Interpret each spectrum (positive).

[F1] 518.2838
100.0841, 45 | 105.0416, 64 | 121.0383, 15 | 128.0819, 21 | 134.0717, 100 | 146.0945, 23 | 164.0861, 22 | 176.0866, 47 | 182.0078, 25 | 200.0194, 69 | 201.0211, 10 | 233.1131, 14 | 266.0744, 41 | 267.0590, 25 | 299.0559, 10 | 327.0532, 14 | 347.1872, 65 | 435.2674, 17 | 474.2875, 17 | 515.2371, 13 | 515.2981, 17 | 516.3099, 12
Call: Small ions: 134.0717 C7H8N3+, 128.0819 C5H10N3O+. Observed at 0.6 min.

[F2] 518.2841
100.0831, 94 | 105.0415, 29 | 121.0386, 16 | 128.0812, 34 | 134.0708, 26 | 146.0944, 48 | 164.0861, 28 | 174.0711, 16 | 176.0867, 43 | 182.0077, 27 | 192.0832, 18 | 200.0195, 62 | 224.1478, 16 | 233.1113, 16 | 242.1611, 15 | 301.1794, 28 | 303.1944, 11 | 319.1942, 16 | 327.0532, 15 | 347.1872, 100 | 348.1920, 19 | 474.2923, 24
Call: Precursor loses CO2 to 474.2923. Small ions: 134.0708 C7H8N3+, 128.0812 C5H10N3O+. Observed at 0.5 min.

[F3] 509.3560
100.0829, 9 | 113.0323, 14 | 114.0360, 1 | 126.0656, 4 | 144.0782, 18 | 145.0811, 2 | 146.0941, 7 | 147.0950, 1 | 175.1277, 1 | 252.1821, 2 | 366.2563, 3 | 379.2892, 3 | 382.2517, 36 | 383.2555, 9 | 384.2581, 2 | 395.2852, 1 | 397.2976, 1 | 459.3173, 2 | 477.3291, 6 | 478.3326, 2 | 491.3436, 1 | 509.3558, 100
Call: Precursor loses CH4O to 477.3291. Small ions: 126.0656 C5H8N3O+. Observed at 0.7 min.

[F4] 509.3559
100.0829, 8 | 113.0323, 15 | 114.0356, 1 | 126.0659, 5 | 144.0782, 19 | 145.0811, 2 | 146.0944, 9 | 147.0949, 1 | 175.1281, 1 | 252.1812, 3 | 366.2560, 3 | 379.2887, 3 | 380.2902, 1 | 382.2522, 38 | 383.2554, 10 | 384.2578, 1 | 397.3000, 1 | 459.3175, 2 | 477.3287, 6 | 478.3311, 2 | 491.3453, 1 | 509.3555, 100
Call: Precursor loses CH4O to 477.3287. Small ions: 126.0659 C5H8N3O+. Observed at 0.7 min.

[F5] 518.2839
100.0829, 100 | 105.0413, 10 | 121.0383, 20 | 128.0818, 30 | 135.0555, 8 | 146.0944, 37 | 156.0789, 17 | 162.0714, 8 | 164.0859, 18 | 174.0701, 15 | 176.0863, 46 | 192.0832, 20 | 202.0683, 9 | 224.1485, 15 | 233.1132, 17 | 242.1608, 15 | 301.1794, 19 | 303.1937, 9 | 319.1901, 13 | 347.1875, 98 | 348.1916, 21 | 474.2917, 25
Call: Precursor loses CO2 to 474.2917. Small ions: 128.0818 C5H10N3O+. Observed at 0.5 min.

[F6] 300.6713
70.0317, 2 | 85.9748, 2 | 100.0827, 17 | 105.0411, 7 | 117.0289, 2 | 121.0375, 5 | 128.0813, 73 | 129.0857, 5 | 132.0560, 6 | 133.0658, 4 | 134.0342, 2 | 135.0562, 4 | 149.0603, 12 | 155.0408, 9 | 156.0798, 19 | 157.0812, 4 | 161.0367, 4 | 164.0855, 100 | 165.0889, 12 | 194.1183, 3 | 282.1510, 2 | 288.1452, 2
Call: No annotation. Observed at 0.5 min.

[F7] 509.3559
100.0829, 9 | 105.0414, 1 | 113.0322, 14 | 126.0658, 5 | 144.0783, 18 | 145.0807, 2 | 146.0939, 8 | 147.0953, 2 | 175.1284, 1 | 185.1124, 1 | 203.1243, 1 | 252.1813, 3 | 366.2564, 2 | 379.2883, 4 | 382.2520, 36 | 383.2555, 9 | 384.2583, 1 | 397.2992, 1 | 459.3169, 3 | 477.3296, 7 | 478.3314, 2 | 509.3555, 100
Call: Precursor loses CH4O to 477.3296. Small ions: 126.0658 C5H8N3O+. Observed at 0.7 min.

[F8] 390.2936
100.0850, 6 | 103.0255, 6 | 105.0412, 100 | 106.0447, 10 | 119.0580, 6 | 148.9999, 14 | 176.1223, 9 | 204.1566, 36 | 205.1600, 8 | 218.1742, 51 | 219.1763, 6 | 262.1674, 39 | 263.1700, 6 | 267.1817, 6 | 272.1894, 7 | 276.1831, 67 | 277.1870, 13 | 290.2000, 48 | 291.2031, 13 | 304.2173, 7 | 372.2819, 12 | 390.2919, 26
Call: Precursor loses H2O to 372.2819. Observed at 0.5 min.

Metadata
Sample origin: Moorena bouillonii
Acquired on: impact HD
Extract: dichloromethane-methanol (2:1)
Setting: Guam
Latitude and longitude as deposited: 13.32 N, 144.65 E
Material: cyanobacterial biomass
Shrimp association: shrimp
Dataset: Moorena bouillonii extracts
